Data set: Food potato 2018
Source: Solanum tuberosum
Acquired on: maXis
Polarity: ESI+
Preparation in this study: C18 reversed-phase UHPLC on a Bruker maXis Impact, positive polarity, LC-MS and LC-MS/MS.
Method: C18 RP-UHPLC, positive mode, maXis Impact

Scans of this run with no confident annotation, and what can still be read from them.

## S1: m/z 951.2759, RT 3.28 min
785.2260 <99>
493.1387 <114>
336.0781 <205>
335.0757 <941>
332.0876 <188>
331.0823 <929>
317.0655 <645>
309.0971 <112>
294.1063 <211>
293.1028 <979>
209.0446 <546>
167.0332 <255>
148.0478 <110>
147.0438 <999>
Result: Likely formula C43H50O24 ([M+H]+, ion C43H51O24+). Likely class: Flavonoids.
Assigned peaks: 785.2260 C38H41O18+; 493.1387 C16H29O17+; 335.0757 C16H15O8+; 331.0823 C17H15O7+; 317.0655 C16H13O7+; 309.0971 C15H17O7+; 293.1028 C15H17O6+; 209.0446 C10H9O5+; 167.0332 C8H7O4+; 147.0438 C9H7O2+

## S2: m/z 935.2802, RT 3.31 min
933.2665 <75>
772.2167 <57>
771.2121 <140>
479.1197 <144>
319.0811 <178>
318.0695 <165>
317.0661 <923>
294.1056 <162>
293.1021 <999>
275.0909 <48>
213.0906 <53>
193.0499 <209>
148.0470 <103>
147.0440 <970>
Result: Tentative composition C43H51O23+.
Assigned peaks: 771.2121 C37H39O18+; 479.1197 C22H23O12+; 319.0811 C16H15O7+; 317.0661 C16H13O7+; 293.1021 C15H17O6+; 275.0909 C15H15O5+; 213.0906 C14H13O2+; 193.0499 C10H9O4+; 147.0440 C9H7O2+

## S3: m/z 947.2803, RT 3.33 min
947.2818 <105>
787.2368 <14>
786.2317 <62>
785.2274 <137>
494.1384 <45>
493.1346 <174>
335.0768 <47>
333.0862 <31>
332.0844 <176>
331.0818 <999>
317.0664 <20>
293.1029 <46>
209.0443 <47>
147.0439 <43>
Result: Tentatively Malvidin-3-(p-coumaroyl)-rutinoside-5-glucoside, COc1cc(-c2[o+]c3cc(O)cc(OC4OC(CO)C(O)C(O)C4O)c3cc2OC2OC(COC3OC(C)C(OC(=O)C=Cc4ccc(O)cc4)C(O)C3O)C(O)C(O)C2O)cc(OC)c1O or a related isomer (C44H51O23, [M]+).
Ranked candidates for C44H51O23 [M]+: Malvidin-3-(p-coumaroyl)-rutinoside-5-glucoside, COc1cc(-c2[o+]c3cc(O)cc(OC4OC(CO)C(O)C(O)C4O)c3cc2OC2OC(COC3OC(C)C(OC(=O)C=Cc4ccc(O)cc4)C(O)C3O)C(O)C(O)C2O)cc(OC)c1O 52%; COc1cc(-c2[o+]c3cc(O)cc(OC4OC(CO)C(O)C(O)C4O)c3cc2OC2OC(COC3OC(C)C(O)C(O)C3O)C(O)C(OC(=O)C=Cc3ccc(O)cc3)C2O)cc(OC)c1O 4%; other 44%
Assigned peaks: 947.2818 C44H51O23+ precursor; 785.2274 C38H41O18+; 493.1346 C23H25O12+; 335.0768 C16H15O8+; 331.0818 C17H15O7+; 293.1029 C15H17O6+; 209.0443 C10H9O5+; 147.0439 C9H7O2+

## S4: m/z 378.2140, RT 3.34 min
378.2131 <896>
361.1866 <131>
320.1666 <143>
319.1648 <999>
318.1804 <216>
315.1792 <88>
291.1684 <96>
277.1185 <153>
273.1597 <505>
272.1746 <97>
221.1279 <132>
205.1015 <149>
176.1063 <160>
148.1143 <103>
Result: Likely formula C18H27N5O4 ([M+H]+, ion C18H28N5O4+). A better scan would help confirm this.
Assigned peaks: 378.2131 C18H28N5O4+ precursor; 361.1866 C18H25N4O4+ (loss of NH3); 319.1648 C17H23N2O4+ (loss of CH5N3); 318.1804 C17H24N3O3+ (loss of CH4N2O); 277.1185 C14H17N2O4+; 273.1597 C16H21N2O2+; 272.1746 C16H22N3O+; 221.1279 C12H17N2O2+; 176.1063 C11H14NO+

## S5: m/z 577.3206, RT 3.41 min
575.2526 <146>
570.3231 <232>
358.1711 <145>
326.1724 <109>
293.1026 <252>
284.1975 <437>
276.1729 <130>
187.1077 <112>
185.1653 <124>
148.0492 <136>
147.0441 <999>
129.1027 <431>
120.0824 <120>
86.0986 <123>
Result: Low-mass fragments fit 129.1027 C6H13N2O+. Formula: undetermined. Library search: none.

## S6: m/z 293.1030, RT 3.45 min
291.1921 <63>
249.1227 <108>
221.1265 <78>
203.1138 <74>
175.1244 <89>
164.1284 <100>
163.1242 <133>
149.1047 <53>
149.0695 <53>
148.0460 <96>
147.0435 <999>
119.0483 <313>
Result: The ion is C15H17O6+. A better scan would help confirm this.
Assigned peaks: 147.0435 C9H7O2+; 119.0483 C8H7O+

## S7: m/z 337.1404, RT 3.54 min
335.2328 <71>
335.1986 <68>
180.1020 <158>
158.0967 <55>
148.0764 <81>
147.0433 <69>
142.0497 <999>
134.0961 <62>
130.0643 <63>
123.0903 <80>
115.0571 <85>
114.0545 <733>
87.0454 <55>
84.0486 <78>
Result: Formula candidates: C16H21N2O6+ 0.53. Top candidate: [M+H]+ of C16H20N2O6. Assuming C16H21N2O6+: fragments: 180.1020 C10H14NO2+, 158.0967 C11H12N+, 148.0764 C9H10NO+, 147.0433 C9H7O2+, 142.0497 C6H8NO3+, 134.0961 C9H12N+, 130.0643 C9H8N+, 114.0545 C5H8NO2+. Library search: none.

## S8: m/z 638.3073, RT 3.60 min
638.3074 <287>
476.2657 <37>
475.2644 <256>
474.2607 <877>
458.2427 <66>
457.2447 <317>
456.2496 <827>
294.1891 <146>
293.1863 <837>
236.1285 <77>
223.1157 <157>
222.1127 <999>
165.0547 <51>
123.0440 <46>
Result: [M+H]+ of C34H43N3O9; best candidate, uncertain: O=C(CCc1ccc(O)c(O)c1)NCCCCN(CCCNC(=O)CCc1ccc(O)c(O)c1)C(=O)CCc1ccc(O)c(O)c1.
Ranked candidates for C34H43N3O9 [M+H]+: O=C(CCc1ccc(O)c(O)c1)NCCCCN(CCCNC(=O)CCc1ccc(O)c(O)c1)C(=O)CCc1ccc(O)c(O)c1 52%; O=C(CCc1ccc(O)c(O)c1)NCCCNCCCCN(C(=O)CCc1ccc(O)c(O)c1)C(=O)CCc1ccc(O)c(O)c1 (in silico) 3%; other 45%
Assigned peaks: 638.3074 C34H44N3O9+ precursor; 474.2607 C25H36N3O6+; 458.2427 C28H32N3O3+; 457.2447 C23H37O9+; 456.2496 C25H34N3O5+; 293.1863 C16H25N2O3+; 236.1285 C13H18NO3+; 222.1127 C12H16NO3+; 165.0547 C9H9O3+; 123.0440 C7H7O2+
